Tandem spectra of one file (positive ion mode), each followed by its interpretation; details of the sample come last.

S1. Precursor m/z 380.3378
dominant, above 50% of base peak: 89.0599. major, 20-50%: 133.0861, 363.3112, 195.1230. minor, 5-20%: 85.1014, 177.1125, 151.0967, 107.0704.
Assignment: Likely 3,6,9,12-Tetraoxatetracosan-1-ol, CCCCCCCCCCCCOCCOCCOCCOCCO or a close isomer (C20H42O5, [M+NH4]+). Estimated probability 0.83. Retention time: 653 s.
Candidates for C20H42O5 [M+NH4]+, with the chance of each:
0.83 3,6,9,12-Tetraoxatetracosan-1-ol, CCCCCCCCCCCCOCCOCCOCCOCCO
0.06 2-[2-[2-[2-(3-methylundecoxy)ethoxy]ethoxy]ethoxy]ethanol, CCCCCCCCC(C)CCOCCOCCOCCOCCO
0.11 other
Peak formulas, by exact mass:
85.1014 = C6H13+
107.0704 = C4H11O3+
151.0967 = C6H15O4+
195.1230 = C8H19O5+
363.3112 = C20H43O5+ loss of NH3

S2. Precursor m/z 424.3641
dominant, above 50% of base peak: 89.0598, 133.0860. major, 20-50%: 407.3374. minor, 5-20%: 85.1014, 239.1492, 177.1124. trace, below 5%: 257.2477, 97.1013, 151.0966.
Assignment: Likely Laureth-5, CCCCCCCCCCCCOCCOCCOCCOCCOCCO or a close isomer (C22H46O6, [M+NH4]+). Estimated probability 0.82. Retention time: 653 s.
Candidates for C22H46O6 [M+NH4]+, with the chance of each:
0.82 Laureth-5, CCCCCCCCCCCCOCCOCCOCCOCCOCCO
0.18 other
Peak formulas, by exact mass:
85.1014 = C6H13+
97.1013 = C7H13+
151.0966 = C6H15O4+
239.1492 = C10H23O6+
407.3374 = C22H47O6+ loss of NH3

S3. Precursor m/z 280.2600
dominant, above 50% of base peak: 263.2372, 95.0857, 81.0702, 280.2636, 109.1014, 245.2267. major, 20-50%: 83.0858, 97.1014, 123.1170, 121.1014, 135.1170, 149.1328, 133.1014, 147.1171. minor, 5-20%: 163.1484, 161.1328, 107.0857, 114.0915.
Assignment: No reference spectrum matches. No formula scored well. Retention time: 656 s.

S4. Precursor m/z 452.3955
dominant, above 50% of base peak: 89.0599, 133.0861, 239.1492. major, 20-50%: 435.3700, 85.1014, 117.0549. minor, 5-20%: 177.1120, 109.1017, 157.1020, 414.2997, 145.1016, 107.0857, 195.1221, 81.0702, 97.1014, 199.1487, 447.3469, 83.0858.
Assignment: [M+NH4]+ of C24H50O6; a weak lead is CCCCCCCCCCCCCCOCCOCCOCCOCCOCCO or something close to it. Class: Organooxygen compounds. Estimated probability 0.51. Retention time: 664 s.
Candidates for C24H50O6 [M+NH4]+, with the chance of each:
0.51 CCCCCCCCCCCCCCOCCOCCOCCOCCOCCO
0.49 other
Peak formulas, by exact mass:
81.0702 = C6H9+
83.0858 = C6H11+
85.1014 = C6H13+
97.1014 = C7H13+
107.0857 = C8H11+
109.1017 = C8H13+
117.0549 = C5H9O3+
157.1020 = C12H13+
195.1221 = C8H19O5+
199.1487 = C15H19+
239.1492 = C10H23O6+

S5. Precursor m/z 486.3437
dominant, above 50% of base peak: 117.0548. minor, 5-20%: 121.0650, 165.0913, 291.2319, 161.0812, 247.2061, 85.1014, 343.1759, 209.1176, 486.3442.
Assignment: [M+NH4]+ of C26H44O7; a weak lead is CCCCCCCCCc1ccc(OCCOCCOCCOCCOCC(=O)OC)cc1 or something close to it. Estimated probability 0.51. Retention time: 657 s.
Peak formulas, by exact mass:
85.1014 = C6H13+
117.0548 = C5H9O3+
121.0650 = C8H9O+
161.0812 = C7H13O4+
165.0913 = C10H13O2+
209.1176 = C12H17O3+
247.2061 = C17H27O+
291.2319 = C19H31O2+
343.1759 = C17H27O7+
486.3442 = C26H48NO7+ precursor

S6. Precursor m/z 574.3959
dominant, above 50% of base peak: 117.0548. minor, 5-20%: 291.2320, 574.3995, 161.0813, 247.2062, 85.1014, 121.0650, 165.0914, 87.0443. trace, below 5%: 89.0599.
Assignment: [M+NH4]+ of C30H52O9; a weak lead is CCCCCCCCCc1ccc(OCCOCCOCCOCCOCCOCCOCC(=O)OC)cc1 or something close to it. Class: Phenol ethers. Estimated probability 0.52. Retention time: 655 s.
Candidates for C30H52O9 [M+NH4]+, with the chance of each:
0.41 CCCCCCCCCc1ccc(OCCOCCOCCOCCOCCOCCOCC(=O)OC)cc1
0.19 CCCCCCCCCc1ccc(OCCOCCOCCOCCOCCOCCOCCC(=O)O)cc1
0.40 other
Peak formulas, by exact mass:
85.1014 = C6H13+
87.0443 = C4H7O2+
89.0599 = C4H9O2+
117.0548 = C5H9O3+
121.0650 = C8H9O+
161.0813 = C7H13O4+
165.0914 = C10H13O2+
247.2062 = C17H27O+
291.2320 = C19H31O2+
574.3995 = C30H56NO9+ precursor

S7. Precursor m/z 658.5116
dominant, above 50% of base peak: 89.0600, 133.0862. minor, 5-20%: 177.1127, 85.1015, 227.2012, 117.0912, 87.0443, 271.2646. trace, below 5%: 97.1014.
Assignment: [M+NH4]+ of C33H68O11; a weak lead is C13-Alcohol-10-ethoxylate, CCCCCCCCCCCCCOCCOCCOCCOCCOCCOCCOCCOCCOCCOCCO or something close to it. Class: Organooxygen compounds. Estimated probability 0.52. Retention time: 663 s.
Candidates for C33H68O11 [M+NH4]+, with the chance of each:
0.41 C13-Alcohol-10-ethoxylate, CCCCCCCCCCCCCOCCOCCOCCOCCOCCOCCOCCOCCOCCOCCO
0.05 CC(C)CCCCCCCCCCOCCOCCOCCOCCOCCOCCOCCOCCOCCOCCO
0.54 other
Peak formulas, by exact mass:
85.1015 = C6H13+
87.0443 = C4H7O2+
89.0600 = C4H9O2+
97.1014 = C7H13+
117.0912 = C6H13O2+
133.0862 = C6H13O3+
177.1127 = C8H17O4+
227.2012 = C14H27O2+

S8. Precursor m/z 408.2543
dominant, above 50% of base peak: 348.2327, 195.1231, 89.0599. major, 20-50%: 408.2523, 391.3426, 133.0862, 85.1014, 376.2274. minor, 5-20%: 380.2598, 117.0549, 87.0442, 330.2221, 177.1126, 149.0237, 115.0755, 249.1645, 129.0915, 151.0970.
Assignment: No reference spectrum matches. No formula scored well. Mass differences fit CO to 380.2598, CH4O to 376.2274, C2H4O2 to 348.2327. Small ions: 151.0970 C6H15O4+, 133.0862 C6H13O3+, 129.0915 C7H13O2+, 117.0549 C5H9O3+, 115.0755 C6H11O2+, 89.0599 C4H9O2+, 87.0442 C4H7O2+, 85.1014 C6H13+. Possible markers: 133.0862 (polyethylene glycol unit), 89.0599 (polyethylene glycol unit). Retention time: 660 s.

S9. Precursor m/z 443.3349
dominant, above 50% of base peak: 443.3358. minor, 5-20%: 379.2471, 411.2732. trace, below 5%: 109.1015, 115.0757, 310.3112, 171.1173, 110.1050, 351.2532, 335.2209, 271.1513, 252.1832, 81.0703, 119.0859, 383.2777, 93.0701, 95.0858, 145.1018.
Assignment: The ion is C23H48NaO6+. This ion alone may not settle the call. Retention time: 652 s.

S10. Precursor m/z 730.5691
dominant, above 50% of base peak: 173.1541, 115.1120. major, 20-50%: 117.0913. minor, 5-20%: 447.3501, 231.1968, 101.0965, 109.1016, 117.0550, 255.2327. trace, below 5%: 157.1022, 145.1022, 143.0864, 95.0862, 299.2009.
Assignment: C37H80NO12+; most likely C37H76O12 as [M+NH4]+. No structure assigned. Class: Organooxygen compounds. Estimated probability 0.88. Retention time: 666 s.
Candidates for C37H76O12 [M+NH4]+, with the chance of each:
0.38 CCCCOCC(C)OCC(C)OCC(C)OCC(C)OCC(C)OCC(C)OCC(C)OCC(C)OCC(C)OCC(C)OCC(C)O
0.13 CCCCOC(C)COC(C)COC(C)COC(C)COC(C)COC(C)COC(C)COC(C)COC(C)COC(C)COC(C)CO
0.03 CCCCOCCCOCCCOCCCOCCCOCCCOCCCOCCCOCCCOCCCOCCCOCCCO
0.46 other
Peak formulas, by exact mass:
95.0862 = C7H11+
101.0965 = C6H13O+
109.1016 = C8H13+
115.1120 = C7H15O+
117.0550 = C5H9O3+
117.0913 = C6H13O2+
143.0864 = C11H11+
157.1022 = C12H13+
173.1541 = C10H21O2+
255.2327 = C16H31O2+
299.2009 = C20H27O2+

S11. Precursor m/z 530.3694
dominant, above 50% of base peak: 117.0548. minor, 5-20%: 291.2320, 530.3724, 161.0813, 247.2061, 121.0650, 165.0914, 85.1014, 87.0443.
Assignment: [M+NH4]+ of C28H48O8; a weak lead is CCCCCCCCCc1ccc(OCCOCCOCCOCCOCCOCC(=O)OC)cc1 or something close to it. Estimated probability 0.52. Retention time: 656 s.
Candidates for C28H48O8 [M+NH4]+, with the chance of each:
0.27 CCCCCCCCCc1ccc(OCCOCCOCCOCCOCCOCC(=O)OC)cc1
0.09 CCCCCCC(C)(C)c1ccc(OCCOCCOCCOCCOCCOCC(=O)OC)cc1 (in silico)
0.64 other
Peak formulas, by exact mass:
85.1014 = C6H13+
87.0443 = C4H7O2+
117.0548 = C5H9O3+
121.0650 = C8H9O+
161.0813 = C7H13O4+
165.0914 = C10H13O2+
247.2061 = C17H27O+
291.2320 = C19H31O2+
530.3724 = C28H52NO8+ precursor

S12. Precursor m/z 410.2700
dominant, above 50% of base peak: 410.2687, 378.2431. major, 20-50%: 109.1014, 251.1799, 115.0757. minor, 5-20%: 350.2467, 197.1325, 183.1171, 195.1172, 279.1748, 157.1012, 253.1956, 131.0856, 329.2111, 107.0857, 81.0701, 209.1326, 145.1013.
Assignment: Ion formula probably C26H36NO3+. Estimated probability 0.80. Retention time: 659 s.
Peak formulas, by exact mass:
81.0701 = C6H9+
107.0857 = C8H11+
109.1014 = C8H13+
115.0757 = C6H11O2+
157.1012 = C12H13+
183.1171 = C14H15+
195.1172 = C15H15+
197.1325 = C15H17+
209.1326 = C16H17+
251.1799 = C19H23+
253.1956 = C19H25+
279.1748 = C20H23O+
329.2111 = C21H29O3+ loss of C5H7N
378.2431 = C25H32NO2+ loss of CH4O
410.2687 = C26H36NO3+ precursor

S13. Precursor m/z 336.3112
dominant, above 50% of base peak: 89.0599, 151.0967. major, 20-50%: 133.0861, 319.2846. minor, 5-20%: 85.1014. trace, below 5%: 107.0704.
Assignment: Likely Triethylene Glycol Monododecyl Ether, CCCCCCCCCCCCOCCOCCOCCO or a close isomer (C18H38O4, [M+NH4]+). Class: Organooxygen compounds. Estimated probability 0.72. Retention time: 654 s.
Candidates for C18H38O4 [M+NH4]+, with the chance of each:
0.72 Triethylene Glycol Monododecyl Ether, CCCCCCCCCCCCOCCOCCOCCO
0.06 2-[2-[2-(10-methylundecoxy)ethoxy]ethoxy]ethanol, CC(C)CCCCCCCCCOCCOCCOCCO
0.05 2-[2-[2-(3-methylundecoxy)ethoxy]ethoxy]ethanol, CCCCCCCCC(C)CCOCCOCCOCCO
0.04 2-[2-[2-(9-methylundecoxy)ethoxy]ethoxy]ethanol, CCC(C)CCCCCCCCOCCOCCOCCO
0.03 2-[2-[2-(5-methylundecoxy)ethoxy]ethoxy]ethanol, CCCCCCC(C)CCCCOCCOCCOCCO
0.10 other
Peak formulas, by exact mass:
85.1014 = C6H13+
107.0704 = C4H11O3+
151.0967 = C6H15O4+
319.2846 = C18H39O4+ loss of NH3

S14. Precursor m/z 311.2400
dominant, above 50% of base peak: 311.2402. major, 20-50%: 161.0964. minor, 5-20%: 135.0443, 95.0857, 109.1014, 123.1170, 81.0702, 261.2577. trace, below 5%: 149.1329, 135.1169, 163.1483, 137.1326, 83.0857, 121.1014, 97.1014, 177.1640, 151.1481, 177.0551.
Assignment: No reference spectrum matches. No formula scored well. Small ions: 163.1483 C12H19+, 151.1481 C11H19+, 149.1329 C11H17+, 137.1326 C10H17+, 135.1169 C10H15+, 123.1170 C9H15+, 121.1014 C9H13+, 109.1014 C8H13+, 97.1014 C7H13+, 95.0857 C7H11+, 83.0857 C6H11+, 81.0702 C6H9+. Retention time: 661 s.

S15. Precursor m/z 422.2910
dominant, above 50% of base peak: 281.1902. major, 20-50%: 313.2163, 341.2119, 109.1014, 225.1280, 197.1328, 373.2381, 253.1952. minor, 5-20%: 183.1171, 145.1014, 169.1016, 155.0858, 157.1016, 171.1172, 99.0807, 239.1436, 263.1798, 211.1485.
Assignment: C24H40NO5+; most likely C24H36O5 as [M+NH4]+. No structure assigned. Estimated probability 0.97. Retention time: 657 s.
Peak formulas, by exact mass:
99.0807 = C6H11O+
109.1014 = C8H13+
155.0858 = C12H11+
157.1016 = C12H13+
169.1016 = C13H13+
171.1172 = C13H15+
183.1171 = C14H15+
197.1328 = C15H17+
211.1485 = C16H19+
225.1280 = C16H17O+
313.2163 = C21H29O2+
341.2119 = C22H29O3+ loss of C2H11NO2
373.2381 = C23H33O4+ loss of CH7NO

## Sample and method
Source given for the study: environmental samples
MS platform: Q Exactive
Material: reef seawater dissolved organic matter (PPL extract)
Setting: coral reef, Moorea
Extract: solid-phase extraction (PPL)
Project: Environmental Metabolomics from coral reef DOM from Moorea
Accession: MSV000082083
